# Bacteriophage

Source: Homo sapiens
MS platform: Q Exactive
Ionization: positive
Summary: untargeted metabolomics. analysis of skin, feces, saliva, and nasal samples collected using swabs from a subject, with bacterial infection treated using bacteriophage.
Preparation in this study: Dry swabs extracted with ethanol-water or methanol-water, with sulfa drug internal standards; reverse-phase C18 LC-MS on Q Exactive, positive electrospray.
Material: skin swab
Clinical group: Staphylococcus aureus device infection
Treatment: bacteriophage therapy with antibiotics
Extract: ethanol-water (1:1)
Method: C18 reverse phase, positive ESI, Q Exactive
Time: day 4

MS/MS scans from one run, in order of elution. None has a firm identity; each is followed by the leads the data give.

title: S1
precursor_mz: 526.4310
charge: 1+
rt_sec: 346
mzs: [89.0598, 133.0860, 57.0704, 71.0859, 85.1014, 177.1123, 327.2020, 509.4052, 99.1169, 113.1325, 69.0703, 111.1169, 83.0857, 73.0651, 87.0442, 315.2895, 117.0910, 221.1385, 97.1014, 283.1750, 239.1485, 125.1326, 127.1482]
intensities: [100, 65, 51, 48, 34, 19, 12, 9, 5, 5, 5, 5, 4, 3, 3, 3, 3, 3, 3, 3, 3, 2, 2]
annotation: [null, null, "C4H9+", "C5H11+", "C6H13+", null, "C14H31O8+", "C27H57O8+ (loss of NH3)", "C7H15+", "C8H17+", "C5H9+", "C8H15+", null, null, null, null, null, null, null, null, null, null, null]
Result: [M+NH4]+ of C27H56O8; a weak lead is CCCCCCCCCCCCCOCCOCCOCCOCCOCCOCCOCCO or something close to it. Class: Organooxygen compounds. (p = 0.69).
Candidates for C27H56O8 [M+NH4]+, with the chance of each: CCCCCCCCCCCCCOCCOCCOCCOCCOCCOCCOCCO 0.69; CC(C)CCCCCCCCCCOCCOCCOCCOCCOCCOCCOCCO 0.04; none of these 0.27

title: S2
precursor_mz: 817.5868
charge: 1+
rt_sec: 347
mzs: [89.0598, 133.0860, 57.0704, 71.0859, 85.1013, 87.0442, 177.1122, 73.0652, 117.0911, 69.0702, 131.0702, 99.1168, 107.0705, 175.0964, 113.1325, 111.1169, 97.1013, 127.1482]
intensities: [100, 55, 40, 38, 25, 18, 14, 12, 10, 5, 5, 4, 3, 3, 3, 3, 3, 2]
annotation: ["C4H9O2+", "C6H13O3+", "C4H9+", "C5H11+", "C6H13+", "C4H7O2+", "C8H17O4+", "C4H9O+", "C6H13O2+", "C5H9+", "C6H11O3+", "C7H15+", null, null, null, null, null, null]
Result: Best ion formula, uncertain: C41H85O15+. Class: Organooxygen compounds. (p = 0.80)

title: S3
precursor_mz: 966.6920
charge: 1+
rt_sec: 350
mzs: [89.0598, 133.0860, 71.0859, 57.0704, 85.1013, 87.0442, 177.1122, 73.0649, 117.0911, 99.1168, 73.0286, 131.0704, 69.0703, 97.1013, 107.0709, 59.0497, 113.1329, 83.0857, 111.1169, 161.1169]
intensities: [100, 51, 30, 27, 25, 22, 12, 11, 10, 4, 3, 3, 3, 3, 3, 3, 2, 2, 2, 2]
annotation: ["C4H9O2+", "C6H13O3+", "C5H11+", "C4H9+", "C6H13+", "C4H7O2+", "C8H17O4+", "C4H9O+", "C6H13O2+", "C7H15+", null, null, null, null, null, null, null, null, null, null]
Result: [M+NH4]+ of C47H96O18; a weak lead is CCCCCCCCCCCCCOCCOCCOCCOCCOCCOCCOCCOCCOCCOCCOCCOCCOCCOCCOCCOCCOCCO or something close to it. (p = 0.51).
Candidates for C47H96O18 [M+NH4]+, with the chance of each: CCCCCCCCCCCCCOCCOCCOCCOCCOCCOCCOCCOCCOCCOCCOCCOCCOCCOCCOCCOCCOCCO 0.28; CC(C)CCCCCCCCCCOCCOCCOCCOCCOCCOCCOCCOCCOCCOCCOCCOCCOCCOCCOCCOCCOCCO 0.15; none of these 0.57

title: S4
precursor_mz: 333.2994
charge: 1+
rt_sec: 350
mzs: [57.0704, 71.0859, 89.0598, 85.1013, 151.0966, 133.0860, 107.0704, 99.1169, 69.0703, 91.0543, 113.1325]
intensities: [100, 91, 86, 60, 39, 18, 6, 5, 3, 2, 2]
annotation: ["C4H9+", "C5H11+", null, "C6H13+", "C6H15O4+", null, "C4H11O3+", "C7H15+", null, null, null]
Result: [M+H]+ of C19H40O4; a weak lead is 2-[2-(2-tridecoxyethoxy)ethoxy]ethanol, CCCCCCCCCCCCCOCCOCCOCCO or something close to it. Class: Organooxygen compounds. (p = 0.64).
Candidates for C19H40O4 [M+H]+, with the chance of each: 2-[2-(2-tridecoxyethoxy)ethoxy]ethanol, CCCCCCCCCCCCCOCCOCCOCCO 0.64; 2-[2-[2-(11-methyldodecoxy)ethoxy]ethoxy]ethanol, CC(C)CCCCCCCCCCOCCOCCOCCO 0.04; none of these 0.32

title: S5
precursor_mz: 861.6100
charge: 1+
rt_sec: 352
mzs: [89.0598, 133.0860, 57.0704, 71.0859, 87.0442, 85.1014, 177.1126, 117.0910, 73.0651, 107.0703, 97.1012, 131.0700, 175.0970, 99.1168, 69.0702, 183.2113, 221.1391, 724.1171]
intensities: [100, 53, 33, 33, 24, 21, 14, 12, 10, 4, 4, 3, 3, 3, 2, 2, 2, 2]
annotation: ["C4H9O2+", "C6H13O3+", "C4H9+", "C5H11+", "C4H7O2+", "C6H13+", "C8H17O4+", "C6H13O2+", "C4H9O+", "C4H11O3+", null, null, null, null, null, null, null, null]
Result: [M+H]+ of C43H88O16; a weak lead is CCCCCCCCCCCCCOCCOCCOCCOCCOCCOCCOCCOCCOCCOCCOCCOCCOCCOCCOCCO or something close to it. Class: Organooxygen compounds. (p = 0.58).
Candidates for C43H88O16 [M+H]+, with the chance of each: CCCCCCCCCCCCCOCCOCCOCCOCCOCCOCCOCCOCCOCCOCCOCCOCCOCCOCCOCCO 0.58; CC(C)CCCCCCCCCCOCCOCCOCCOCCOCCOCCOCCOCCOCCOCCOCCOCCOCCOCCOCCO 0.12; none of these 0.30

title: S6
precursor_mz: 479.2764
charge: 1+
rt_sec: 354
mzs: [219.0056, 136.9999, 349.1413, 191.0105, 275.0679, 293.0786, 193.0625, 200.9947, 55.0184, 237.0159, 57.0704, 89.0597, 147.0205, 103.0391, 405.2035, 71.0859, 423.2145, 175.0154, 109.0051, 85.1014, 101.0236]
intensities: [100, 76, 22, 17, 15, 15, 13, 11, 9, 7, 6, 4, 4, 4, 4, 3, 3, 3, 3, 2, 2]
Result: Ranked ion formulas (unconfirmed): C23H44O8P+ (94% of fragment height); C28H40NaO5+ (94% of fragment height). If right, neutral C23H43O8P, [M+H]+. Under C23H44O8P+: fragment formulas: 349.1413 C15H26O7P+, 293.0786 C11H18O7P+, 237.0159 C7H10O7P+, 219.0056 C7H8O6P+, 200.9947 C7H6O5P+, 193.0625 C7H14O4P+, 191.0105 C6H8O5P+, 136.9999 C3H6O4P+, 57.0704 C4H9+, 55.0184 C3H3O+.

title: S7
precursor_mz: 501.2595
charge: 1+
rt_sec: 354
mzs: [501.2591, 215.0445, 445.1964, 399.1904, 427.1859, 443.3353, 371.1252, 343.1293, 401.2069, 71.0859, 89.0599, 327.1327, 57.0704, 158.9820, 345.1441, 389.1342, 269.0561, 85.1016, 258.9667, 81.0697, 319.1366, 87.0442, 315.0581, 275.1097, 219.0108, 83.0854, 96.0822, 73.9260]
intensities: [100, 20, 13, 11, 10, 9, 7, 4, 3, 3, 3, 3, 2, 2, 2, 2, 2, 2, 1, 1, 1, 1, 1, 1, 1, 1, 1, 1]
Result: Losses from the precursor: C4H8 to 445.1964. Small ions: 89.0599 C4H9O2+, 87.0442 C4H7O2+, 85.1016 C6H13+, 81.0697 C6H9+, 71.0859 C5H11+, 57.0704 C4H9+. Ranked ion formulas (unconfirmed): C27H37N2O7+ (83% of fragment height).

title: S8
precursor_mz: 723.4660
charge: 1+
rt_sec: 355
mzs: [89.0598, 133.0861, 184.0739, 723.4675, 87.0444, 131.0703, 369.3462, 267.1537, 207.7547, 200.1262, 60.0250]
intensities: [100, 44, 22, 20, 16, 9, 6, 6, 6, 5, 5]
annotation: ["C4H9O2+", "C6H13O3+", "C9H12O4+•", "C35H72KO12+ precursor", "C4H7O2+", "C6H11O3+", null, null, null, null, null]
Result: Best ion formula, uncertain: C35H72KO12+. This ion alone may not settle the call. (p = 0.52)

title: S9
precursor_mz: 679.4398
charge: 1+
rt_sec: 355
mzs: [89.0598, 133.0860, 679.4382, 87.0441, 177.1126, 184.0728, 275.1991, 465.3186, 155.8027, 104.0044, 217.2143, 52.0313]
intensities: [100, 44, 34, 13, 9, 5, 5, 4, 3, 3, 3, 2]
annotation: ["C4H9O2+", "C6H13O3+", "C33H68KO11+ precursor", "C4H7O2+", "C8H17O4+", null, null, null, null, null, null, null]
Result: Best ion formula, uncertain: C33H68KO11+. This ion alone may not settle the call. (p = 0.68)

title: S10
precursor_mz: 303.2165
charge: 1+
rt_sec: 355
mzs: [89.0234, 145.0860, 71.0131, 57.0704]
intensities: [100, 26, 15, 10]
annotation: ["C3H5O3+", "C7H13O3+", "C3H3O2+", "C4H9+"]
Result: [M+H]+ of C16H30O5; best candidate, uncertain: dibutyl 2-butoxybutanedioate, CCCCOC(=O)CC(OCCCC)C(=O)OCCCC. (p = 0.60).
Candidates for C16H30O5 [M+H]+, with the chance of each: dibutyl 2-butoxybutanedioate, CCCCOC(=O)CC(OCCCC)C(=O)OCCCC 0.60; bis(2-methylpropyl) 2-(2-methylpropoxy)butanedioate, CC(C)COC(=O)CC(OCC(C)C)C(=O)OCC(C)C 0.09; none of these 0.31

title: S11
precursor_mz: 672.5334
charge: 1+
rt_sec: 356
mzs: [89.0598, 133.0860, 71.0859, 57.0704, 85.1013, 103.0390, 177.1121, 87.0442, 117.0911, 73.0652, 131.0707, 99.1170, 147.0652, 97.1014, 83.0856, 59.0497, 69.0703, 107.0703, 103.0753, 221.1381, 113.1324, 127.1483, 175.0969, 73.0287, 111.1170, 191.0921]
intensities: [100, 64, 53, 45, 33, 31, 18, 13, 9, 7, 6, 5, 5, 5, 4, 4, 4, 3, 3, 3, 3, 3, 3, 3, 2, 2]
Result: Small ions: 133.0860 C6H13O3+, 131.0707 C6H11O3+, 117.0911 C6H13O2+, 103.0390 C4H7O3+, 99.1170 C7H15+, 89.0598 C4H9O2+, 87.0442 C4H7O2+, 85.1013 C6H13+, 73.0652 C4H9O+, 71.0859 C5H11+, 57.0704 C4H9+.

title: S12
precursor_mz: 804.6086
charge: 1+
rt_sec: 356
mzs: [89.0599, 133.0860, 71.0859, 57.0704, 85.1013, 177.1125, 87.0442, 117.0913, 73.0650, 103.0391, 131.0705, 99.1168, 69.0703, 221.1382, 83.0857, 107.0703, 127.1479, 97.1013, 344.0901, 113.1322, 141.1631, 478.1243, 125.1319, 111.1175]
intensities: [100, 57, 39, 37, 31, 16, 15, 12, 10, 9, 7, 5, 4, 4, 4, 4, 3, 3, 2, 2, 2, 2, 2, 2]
annotation: ["C4H9O2+", "C6H13O3+", "C5H11+", "C4H9+", "C6H13+", "C8H17O4+", "C4H7O2+", "C6H13O2+", "C4H9O+", "C4H7O3+", "C6H11O3+", "C7H15+", "C5H9+", "C10H21O5+", "C6H11+", null, null, null, null, null, null, null, null, null]
Result: [M+NH4]+ of C40H82O14; a weak lead is CCCCCCCCCCCCCCOCCOCCOCCOCCOCCOCCOCCOCCOCCOCCOCCOCCOCCO or something close to it. Class: Organooxygen compounds. (p = 0.52).
Candidates for C40H82O14 [M+NH4]+, with the chance of each: CCCCCCCCCCCCCCOCCOCCOCCOCCOCCOCCOCCOCCOCCOCCOCCOCCOCCO 0.52; none of these 0.48

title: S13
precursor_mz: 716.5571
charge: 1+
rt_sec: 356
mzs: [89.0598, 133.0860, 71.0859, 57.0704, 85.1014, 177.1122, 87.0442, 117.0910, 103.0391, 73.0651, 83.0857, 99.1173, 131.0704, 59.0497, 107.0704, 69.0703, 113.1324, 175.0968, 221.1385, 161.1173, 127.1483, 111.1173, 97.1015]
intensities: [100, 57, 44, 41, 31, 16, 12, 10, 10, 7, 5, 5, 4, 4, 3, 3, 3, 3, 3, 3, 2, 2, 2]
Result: Small ions: 133.0860 C6H13O3+, 117.0910 C6H13O2+, 103.0391 C4H7O3+, 89.0598 C4H9O2+, 87.0442 C4H7O2+, 85.1014 C6H13+, 73.0651 C4H9O+, 71.0859 C5H11+, 57.0704 C4H9+.

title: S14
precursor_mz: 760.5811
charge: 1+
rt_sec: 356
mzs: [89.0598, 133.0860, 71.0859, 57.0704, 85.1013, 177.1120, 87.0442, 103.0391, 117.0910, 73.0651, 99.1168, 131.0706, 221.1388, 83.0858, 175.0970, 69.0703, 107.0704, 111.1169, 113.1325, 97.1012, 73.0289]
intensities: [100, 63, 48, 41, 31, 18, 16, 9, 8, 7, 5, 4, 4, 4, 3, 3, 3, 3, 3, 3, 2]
annotation: ["C4H9O2+", "C6H13O3+", "C5H11+", "C4H9+", "C6H13+", "C8H17O4+", "C4H7O2+", "C4H7O3+", "C6H13O2+", "C4H9O+", "C7H15+", "C6H11O3+", null, null, null, null, null, null, null, null, null]
Result: [M+NH4]+ of C38H78O13; a weak lead is CCCCCCCCCCCCCCOCCOCCOCCOCCOCCOCCOCCOCCOCCOCCOCCOCCO or something close to it. Class: Organooxygen compounds. (p = 0.53).
Candidates for C38H78O13 [M+NH4]+, with the chance of each: CCCCCCCCCCCCCCOCCOCCOCCOCCOCCOCCOCCOCCOCCOCCOCCOCCO 0.53; none of these 0.47

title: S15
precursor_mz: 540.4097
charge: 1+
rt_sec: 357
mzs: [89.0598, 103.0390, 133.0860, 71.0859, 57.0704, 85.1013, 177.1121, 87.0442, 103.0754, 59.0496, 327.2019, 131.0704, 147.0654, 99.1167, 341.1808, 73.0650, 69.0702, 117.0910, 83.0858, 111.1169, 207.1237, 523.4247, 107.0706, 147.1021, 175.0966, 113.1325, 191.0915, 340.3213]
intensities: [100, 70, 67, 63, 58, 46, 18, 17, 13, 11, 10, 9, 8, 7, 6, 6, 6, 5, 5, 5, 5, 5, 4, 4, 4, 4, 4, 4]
annotation: ["C4H9O2+", "C4H7O3+", "C6H13O3+", "C5H11+", "C4H9+", "C6H13+", "C8H17O4+", "C4H7O2+", "C5H11O2+", "C3H7O+", "C14H31O8+", "C6H11O3+", "C6H11O4+", "C7H15+", "C14H29O9+", "C4H9O+", "C5H9+", "C6H13O2+", "C6H11+", "C8H15+", "C9H19O5+", null, "C4H11O3+", "C7H15O3+", null, null, null, null]
Result: [M+NH4]+ of C27H54O9; a weak lead is CCCCCCCCCCCCCOCCOCCOCCOCCOCCOCCOCC(=O)O or something close to it. Class: Carboxylic acids and derivatives. (p = 0.68).
Candidates for C27H54O9 [M+NH4]+, with the chance of each: CCCCCCCCCCCCCOCCOCCOCCOCCOCCOCCOCC(=O)O 0.68; none of these 0.32

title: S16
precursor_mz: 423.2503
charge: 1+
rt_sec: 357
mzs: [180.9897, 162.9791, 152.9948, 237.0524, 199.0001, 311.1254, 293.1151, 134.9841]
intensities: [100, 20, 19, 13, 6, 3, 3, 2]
annotation: ["C4H6O6P+", "C4H4O5P+", "C3H6O5P+", "C8H14O6P+", "C4H8O7P+", null, null, null]
Result: [M+H]+ of C20H39O7P, probably dibutyl 2-dibutoxyphosphorylbutanedioate, CCCCOC(=O)CC(C(=O)OCCCC)P(=O)(OCCCC)OCCCC. (p = 0.75).
Candidates for C20H39O7P [M+H]+, with the chance of each: dibutyl 2-dibutoxyphosphorylbutanedioate, CCCCOC(=O)CC(C(=O)OCCCC)P(=O)(OCCCC)OCCCC 0.75; none of these 0.25

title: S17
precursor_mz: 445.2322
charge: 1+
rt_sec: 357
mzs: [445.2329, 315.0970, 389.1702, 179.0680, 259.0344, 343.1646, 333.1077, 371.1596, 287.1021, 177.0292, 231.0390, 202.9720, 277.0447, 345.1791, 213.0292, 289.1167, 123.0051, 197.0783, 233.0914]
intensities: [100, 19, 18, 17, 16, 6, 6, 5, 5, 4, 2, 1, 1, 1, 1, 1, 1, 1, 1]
annotation: ["C20H39NaO7P+ precursor", "C12H21NaO6P+", "C16H31NaO7P+ (loss of C4H8)", "C8H12NaO3+", "C8H13NaO6P+", "C15H29NaO5P+", "C12H23NaO7P+", "C16H29NaO6P+ (loss of C4H10O)", "C11H21NaO5P+", "C4H11NaO4P+", "C7H13NaO5P+", "C4H5NaO6P+", "C8H15NaO7P+", "C15H31NaO5P+", "C7H11NaO4P+", "C11H23NaO5P+", null, null, null]
Result: [M+Na]+ of C20H39O7P; best candidate, uncertain: dibutyl 2-dibutoxyphosphorylbutanedioate, CCCCOC(=O)CC(C(=O)OCCCC)P(=O)(OCCCC)OCCCC. Class: Organic phosphonic acids and derivatives. (p = 0.54).
Candidates for C20H39O7P [M+Na]+, with the chance of each: dibutyl 2-dibutoxyphosphorylbutanedioate, CCCCOC(=O)CC(C(=O)OCCCC)P(=O)(OCCCC)OCCCC 0.54; CC(C)COC(=O)CC(C(=O)OCC(C)C)P(=O)(OCC(C)C)OCC(C)C (in silico) 0.06; none of these 0.40

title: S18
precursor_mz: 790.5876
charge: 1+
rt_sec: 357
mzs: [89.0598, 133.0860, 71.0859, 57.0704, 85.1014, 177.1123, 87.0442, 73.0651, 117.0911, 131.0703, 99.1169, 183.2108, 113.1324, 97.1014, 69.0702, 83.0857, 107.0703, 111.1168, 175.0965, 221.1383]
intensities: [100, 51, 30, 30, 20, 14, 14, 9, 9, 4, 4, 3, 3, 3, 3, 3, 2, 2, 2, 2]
annotation: ["C4H9O2+", "C6H13O3+", "C5H11+", "C4H9+", "C6H13+", "C8H17O4+", "C4H7O2+", "C4H9O+", "C6H13O2+", null, null, null, null, null, null, null, null, null, null, null]
Result: Ion C39H84NO14+, likely [M+NH4]+ of C39H80O14; structure open. Class: Organooxygen compounds. (p = 0.90).
Candidates for C39H80O14 [M+NH4]+, with the chance of each: CCCCCCCCCCCCCOCCOCCOCCOCCOCCOCCOCCOCCOCCOCCOCCOCCOCCO 0.26; CC(C)CCCCCCCCCCOCCOCCOCCOCCOCCOCCOCCOCCOCCOCCOCCOCCOCCO 0.05; none of these 0.69

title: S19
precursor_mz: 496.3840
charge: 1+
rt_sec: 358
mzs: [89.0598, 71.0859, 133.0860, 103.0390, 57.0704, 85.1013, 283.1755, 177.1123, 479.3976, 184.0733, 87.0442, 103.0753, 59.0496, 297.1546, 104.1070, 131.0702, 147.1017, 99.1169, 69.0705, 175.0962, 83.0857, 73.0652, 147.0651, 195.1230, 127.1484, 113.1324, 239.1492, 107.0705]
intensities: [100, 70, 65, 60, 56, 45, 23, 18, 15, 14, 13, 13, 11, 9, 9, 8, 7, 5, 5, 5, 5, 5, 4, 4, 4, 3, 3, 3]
annotation: ["C4H9O2+", "C5H11+", "C6H13O3+", "C4H7O3+", "C4H9+", "C6H13+", "C12H27O7+", "C8H17O4+", null, "C9H12O4+•", "C4H7O2+", "C5H11O2+", "C3H7O+", "C12H25O8+", null, "C6H11O3+", "C7H15O3+", "C7H15+", "C5H9+", "C8H15O4+", "C6H11+", "C4H9O+", "C6H11O4+", null, null, null, null, null]
Result: [M+NH4]+ of C25H50O8; a weak lead is CCCCCCCCCCCCCOCCOCCOCCOCCOCCOCC(=O)O or something close to it. Class: Carboxylic acids and derivatives. (p = 0.59).
Candidates for C25H50O8 [M+NH4]+, with the chance of each: CCCCCCCCCCCCCOCCOCCOCCOCCOCCOCC(=O)O 0.59; none of these 0.41
